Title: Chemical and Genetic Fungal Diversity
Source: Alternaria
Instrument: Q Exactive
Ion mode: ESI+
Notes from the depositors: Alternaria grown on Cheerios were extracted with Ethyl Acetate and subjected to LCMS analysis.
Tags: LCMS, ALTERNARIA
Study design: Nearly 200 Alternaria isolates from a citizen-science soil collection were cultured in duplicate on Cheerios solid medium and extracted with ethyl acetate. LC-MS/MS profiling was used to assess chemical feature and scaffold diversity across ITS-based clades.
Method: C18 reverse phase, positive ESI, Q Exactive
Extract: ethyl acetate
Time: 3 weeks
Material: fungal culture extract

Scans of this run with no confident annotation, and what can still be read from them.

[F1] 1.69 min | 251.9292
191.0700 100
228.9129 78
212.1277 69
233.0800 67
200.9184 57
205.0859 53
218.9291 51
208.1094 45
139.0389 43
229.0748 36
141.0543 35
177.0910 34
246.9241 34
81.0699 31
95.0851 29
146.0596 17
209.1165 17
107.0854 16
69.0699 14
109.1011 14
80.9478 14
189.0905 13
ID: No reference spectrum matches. Formula: undetermined.

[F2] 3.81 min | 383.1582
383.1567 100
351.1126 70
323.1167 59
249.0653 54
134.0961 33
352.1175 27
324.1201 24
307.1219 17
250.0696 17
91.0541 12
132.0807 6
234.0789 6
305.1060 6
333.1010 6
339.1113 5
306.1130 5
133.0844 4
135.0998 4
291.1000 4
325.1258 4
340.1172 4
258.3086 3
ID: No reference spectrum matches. Formula: undetermined. Low-mass fragments fit 134.0961 C9H12N+, 132.0807 C9H10N+, 91.0541 C7H7+.

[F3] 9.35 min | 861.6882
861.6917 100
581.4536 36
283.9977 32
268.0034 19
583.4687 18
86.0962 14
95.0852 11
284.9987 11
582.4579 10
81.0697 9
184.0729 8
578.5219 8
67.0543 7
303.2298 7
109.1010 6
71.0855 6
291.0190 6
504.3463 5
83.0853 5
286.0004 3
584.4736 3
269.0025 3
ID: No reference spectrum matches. Formula: undetermined. Low-mass fragments fit 109.1010 C8H13+, 95.0852 C7H11+, 86.0962 C5H12N+, 83.0853 C6H11+, 81.0697 C6H9+, 71.0855 C5H11+, 67.0543 C5H7+.

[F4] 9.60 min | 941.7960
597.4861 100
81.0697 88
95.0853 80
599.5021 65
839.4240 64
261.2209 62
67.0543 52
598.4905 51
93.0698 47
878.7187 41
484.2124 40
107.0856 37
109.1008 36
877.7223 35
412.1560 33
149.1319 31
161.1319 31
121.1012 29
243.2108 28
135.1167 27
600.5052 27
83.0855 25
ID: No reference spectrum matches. Formula: undetermined. Low-mass fragments fit 161.1319 C12H17+, 149.1319 C11H17+, 135.1167 C10H15+, 121.1012 C9H13+, 109.1008 C8H13+, 107.0856 C8H11+, 95.0853 C7H11+, 93.0698 C7H9+, 83.0855 C6H11+, 81.0697 C6H9+, 67.0543 C5H7+.

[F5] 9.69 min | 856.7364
81.0698 100 C6H9+
95.0854 92 C7H11+
279.2315 71 C18H31O2+
109.1011 68 C8H13+
67.0543 55 C5H7+
123.1166 47 C9H15+
97.1011 37 C7H13+
305.9799 36
83.0854 34 C6H11+
69.0699 26 C5H9+
263.2360 24 C18H31O+
261.2202 21 C18H29O+
137.1323 20 C10H17+
121.1009 19 C9H13+
149.1323 19 C11H17+
245.2264 17 C18H29+
135.1167 16 C10H15+
111.1167 15 C8H15+
147.1163 15 C11H15+
104.1069 14
107.0854 14 C8H11+
93.0698 13 C7H9+
ID: Tentative composition C54H98NO6+.

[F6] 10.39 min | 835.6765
835.6764 100 precursor
557.4536 31
579.4368 27 C36H60NaO4+
301.2138 12 C18H30NaO2+
580.4419 8
558.4570 6
95.0853 4 C7H11+
81.0697 2 C6H9+
59.0492 2 C3H7O+
71.0856 2 C5H11+
383.3284 1 C25H44NaO+
308.2118 1
99.0800 1
180.8644 1
267.8648 1
312.6644 1
260.1430 1
66.9250 1
ID: Tentative composition C52H92NaO6+.

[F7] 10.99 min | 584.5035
306.2781 100 C20H36NO+
584.5002 51 precursor
62.0602 45 C2H8NO+
324.2887 21 C20H38NO2+
304.2625 8 C20H34NO+
307.2834 6
93.0693 4 C7H9+
69.0698 4 C5H9+
261.2192 4
133.0859 4
475.2642 4
312.2960 4
332.2102 4
81.0699 4
121.1009 4
163.1468 3
136.1099 3
67.0544 3
438.2383 3
54.8920 3
159.8607 3
ID: Tentative composition C38H66NO3+. Confidence 0.71.
Structure candidates for C38H65NO3 [M+H]+, most likely first: CCC=CCC=CCC=CCCCCCCCC(=O)OCCNC(=O)CCCCCCCC=CCC=CCCCCC (in silico) (10%); CCC=CCC=CCC=CCCCCCCCC(=O)N(CCO)C(=O)CCCCCCCC=CCC=CCCCCC (in silico) (5%); other (85%)

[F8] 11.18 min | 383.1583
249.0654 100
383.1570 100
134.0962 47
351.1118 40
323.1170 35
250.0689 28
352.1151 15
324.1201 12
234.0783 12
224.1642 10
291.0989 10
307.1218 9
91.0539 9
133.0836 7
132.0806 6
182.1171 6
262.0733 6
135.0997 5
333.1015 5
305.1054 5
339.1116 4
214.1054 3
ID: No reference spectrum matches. Formula: undetermined. Low-mass fragments fit 134.0962 C9H12N+, 132.0806 C9H10N+, 91.0539 C7H7+.

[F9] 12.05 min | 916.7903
81.0697 100 C6H9+
95.0854 79 C7H11+
339.2509 69
67.0543 65 C5H7+
637.4802 55
261.2212 50 C18H29O+
109.1011 44 C8H13+
599.5005 44 C39H67O4+
69.0698 44 C5H9+
660.5225 42
121.1010 39 C9H13+
93.0699 37 C7H9+
597.4861 36
83.0854 33 C6H11+
659.5171 33
634.5117 31
135.1164 30 C10H15+
575.5007 29 C37H67O4+
97.1011 28 C7H13+
149.1323 27 C11H17+
71.0855 26 C5H11+
243.2095 26 C18H27+
ID: Tentative composition C57H106NO7+.
